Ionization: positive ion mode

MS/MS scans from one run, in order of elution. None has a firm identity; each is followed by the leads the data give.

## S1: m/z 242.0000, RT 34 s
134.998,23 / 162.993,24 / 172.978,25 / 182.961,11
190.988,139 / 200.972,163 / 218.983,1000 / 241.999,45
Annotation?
Reads as inorganic or metal-containing ion.

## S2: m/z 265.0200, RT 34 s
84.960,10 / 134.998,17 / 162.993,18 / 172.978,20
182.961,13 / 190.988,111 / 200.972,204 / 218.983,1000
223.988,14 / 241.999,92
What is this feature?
Reads as inorganic or metal-containing ion.

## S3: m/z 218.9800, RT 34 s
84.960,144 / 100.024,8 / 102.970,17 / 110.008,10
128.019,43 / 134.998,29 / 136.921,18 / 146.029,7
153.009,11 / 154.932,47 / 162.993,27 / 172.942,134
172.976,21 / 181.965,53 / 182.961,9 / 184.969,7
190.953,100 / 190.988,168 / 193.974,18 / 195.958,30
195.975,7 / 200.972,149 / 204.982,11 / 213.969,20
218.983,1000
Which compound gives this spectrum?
Reads as inorganic or metal-containing ion.

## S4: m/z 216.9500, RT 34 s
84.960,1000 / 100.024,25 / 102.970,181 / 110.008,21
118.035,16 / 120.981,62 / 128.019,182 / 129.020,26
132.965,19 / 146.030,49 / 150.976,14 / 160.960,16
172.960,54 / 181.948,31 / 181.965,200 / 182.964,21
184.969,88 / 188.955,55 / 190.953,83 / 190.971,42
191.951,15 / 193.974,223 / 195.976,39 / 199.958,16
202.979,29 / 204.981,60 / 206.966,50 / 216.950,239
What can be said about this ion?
Reads as inorganic or metal-containing ion.

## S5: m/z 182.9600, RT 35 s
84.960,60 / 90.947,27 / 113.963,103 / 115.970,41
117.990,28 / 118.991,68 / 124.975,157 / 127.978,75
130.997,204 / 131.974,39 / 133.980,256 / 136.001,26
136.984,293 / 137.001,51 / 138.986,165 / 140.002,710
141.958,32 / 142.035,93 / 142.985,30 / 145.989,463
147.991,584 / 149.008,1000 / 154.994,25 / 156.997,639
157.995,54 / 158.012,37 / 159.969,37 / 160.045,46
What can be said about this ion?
Reads as iron adduct ion (FeC3H3N4O2+). A better scan would help confirm this.

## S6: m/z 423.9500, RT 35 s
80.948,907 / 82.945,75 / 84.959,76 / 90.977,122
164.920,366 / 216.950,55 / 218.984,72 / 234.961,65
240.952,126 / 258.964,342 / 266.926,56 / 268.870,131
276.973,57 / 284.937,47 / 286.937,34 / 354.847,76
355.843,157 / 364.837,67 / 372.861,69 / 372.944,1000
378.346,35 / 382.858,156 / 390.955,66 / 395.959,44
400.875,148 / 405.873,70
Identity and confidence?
Reads as inorganic or metal-containing ion.

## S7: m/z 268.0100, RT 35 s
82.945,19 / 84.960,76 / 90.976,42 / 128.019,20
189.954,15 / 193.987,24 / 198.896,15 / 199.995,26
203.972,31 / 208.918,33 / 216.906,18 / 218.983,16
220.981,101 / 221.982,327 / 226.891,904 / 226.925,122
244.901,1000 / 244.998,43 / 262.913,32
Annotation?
Reads as inorganic or metal-containing ion.

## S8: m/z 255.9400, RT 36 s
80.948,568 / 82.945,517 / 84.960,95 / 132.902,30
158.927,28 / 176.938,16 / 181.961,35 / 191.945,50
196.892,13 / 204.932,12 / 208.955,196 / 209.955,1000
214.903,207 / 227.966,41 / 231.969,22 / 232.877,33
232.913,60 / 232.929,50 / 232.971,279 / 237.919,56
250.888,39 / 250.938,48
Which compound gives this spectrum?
Reads as inorganic or metal-containing ion.

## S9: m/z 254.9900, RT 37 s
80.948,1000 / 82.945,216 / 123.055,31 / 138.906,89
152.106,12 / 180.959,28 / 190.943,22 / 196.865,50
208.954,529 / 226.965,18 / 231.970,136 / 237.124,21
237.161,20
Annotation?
Reads as inorganic or metal-containing ion.

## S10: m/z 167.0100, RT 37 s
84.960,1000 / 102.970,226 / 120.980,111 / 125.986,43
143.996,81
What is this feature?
Reads as calcium adduct ion (CaC3H8N2O2Na+).

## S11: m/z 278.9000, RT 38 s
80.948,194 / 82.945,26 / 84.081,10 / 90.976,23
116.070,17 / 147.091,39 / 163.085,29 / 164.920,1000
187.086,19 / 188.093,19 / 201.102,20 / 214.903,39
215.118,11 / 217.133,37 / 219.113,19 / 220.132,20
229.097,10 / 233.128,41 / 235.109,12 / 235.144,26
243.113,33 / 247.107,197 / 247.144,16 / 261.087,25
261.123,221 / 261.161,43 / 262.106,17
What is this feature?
Reads as inorganic or metal-containing ion. A better scan would help confirm this.

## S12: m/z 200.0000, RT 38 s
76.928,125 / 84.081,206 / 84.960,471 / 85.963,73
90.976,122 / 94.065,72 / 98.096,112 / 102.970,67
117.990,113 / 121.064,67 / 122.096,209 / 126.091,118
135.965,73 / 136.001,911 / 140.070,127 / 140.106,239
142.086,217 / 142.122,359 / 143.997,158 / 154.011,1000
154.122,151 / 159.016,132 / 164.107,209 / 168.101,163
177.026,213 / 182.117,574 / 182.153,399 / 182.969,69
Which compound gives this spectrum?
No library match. No confident formula.

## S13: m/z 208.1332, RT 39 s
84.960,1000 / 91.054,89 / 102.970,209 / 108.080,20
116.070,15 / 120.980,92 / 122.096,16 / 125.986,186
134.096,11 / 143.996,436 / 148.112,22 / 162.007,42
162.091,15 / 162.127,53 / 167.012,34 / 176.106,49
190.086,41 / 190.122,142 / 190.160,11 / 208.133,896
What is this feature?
Ion formula C12H18NO2+; adduct and structure open. A better scan would help confirm this. Much of the strong signal is not assigned to this ion.

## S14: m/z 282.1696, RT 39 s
84.081,21 (C5H10N+) / 87.044,10 (C4H7O2+) / 107.085,11 (C8H11+) / 148.095,10
149.096,22 (C10H13O+) / 151.075,24 (C9H11O2+) / 178.086,51 (C10H12NO2+) / 182.154,15 (C11H20NO+)
191.106,14 (C12H15O2+ loss of C3H9NO2) / 194.117,25 (C11H16NO2+ loss of C4H8O2) / 196.096,19 (C10H14NO3+ loss of C5H10O) / 208.133,10 (C12H18NO2+ loss of C3H6O2)
218.117,17 (C13H16NO2+ loss of C2H8O2) / 218.154,9 (C14H20NO+ loss of CH2O2 + H2O) / 222.111,14 (C12H16NO3+ loss of C3H8O) / 222.147,19
224.091,36 (C11H14NO4+ loss of C4H10) / 224.110,9 / 236.127,81 (C13H18NO3+ loss of C2H6O) / 240.122,23 (C12H18NO4+ loss of C3H6)
241.068,20 / 246.131,25 / 250.107,10 / 250.143,20 (C14H20NO3+ loss of CH4O)
264.122,29 / 264.159,48 (C15H22NO3+ loss of H2O) / 264.195,18 / 282.169,1000 (precursor)
Identity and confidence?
Ion formula C15H24NO4+; adduct and structure open. A better scan would help confirm this.

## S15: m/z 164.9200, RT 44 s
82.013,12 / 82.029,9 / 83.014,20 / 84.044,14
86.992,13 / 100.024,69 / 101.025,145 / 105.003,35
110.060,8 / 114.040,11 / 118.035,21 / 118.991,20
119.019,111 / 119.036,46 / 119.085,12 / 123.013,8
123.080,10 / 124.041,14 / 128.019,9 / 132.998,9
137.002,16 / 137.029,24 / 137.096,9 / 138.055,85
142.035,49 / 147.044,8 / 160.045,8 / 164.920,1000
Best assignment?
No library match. No confident formula.

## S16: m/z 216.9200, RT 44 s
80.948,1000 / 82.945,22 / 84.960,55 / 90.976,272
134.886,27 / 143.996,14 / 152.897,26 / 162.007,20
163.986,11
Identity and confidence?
Reads as inorganic or metal-containing ion. A better scan would help confirm this.

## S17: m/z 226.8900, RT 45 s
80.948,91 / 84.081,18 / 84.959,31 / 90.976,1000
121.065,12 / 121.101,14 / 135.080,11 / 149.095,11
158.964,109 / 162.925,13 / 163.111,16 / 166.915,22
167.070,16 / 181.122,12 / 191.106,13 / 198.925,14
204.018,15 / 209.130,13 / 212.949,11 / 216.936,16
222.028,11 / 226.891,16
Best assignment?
Reads as inorganic or metal-containing ion.

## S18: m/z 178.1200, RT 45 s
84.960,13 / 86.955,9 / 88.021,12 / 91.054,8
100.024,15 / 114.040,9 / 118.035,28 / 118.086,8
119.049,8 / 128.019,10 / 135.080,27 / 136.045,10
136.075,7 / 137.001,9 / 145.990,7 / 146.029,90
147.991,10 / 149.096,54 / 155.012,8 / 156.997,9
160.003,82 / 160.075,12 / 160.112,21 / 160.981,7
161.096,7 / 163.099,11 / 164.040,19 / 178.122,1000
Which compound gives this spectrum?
C11H16NO+; most likely C11H15NO as [M+H]+. No structure assigned.

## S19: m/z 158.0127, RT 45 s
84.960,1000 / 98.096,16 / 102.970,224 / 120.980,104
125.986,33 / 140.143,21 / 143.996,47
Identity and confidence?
Reads as calcium adduct ion (CaC4H8NO3+).
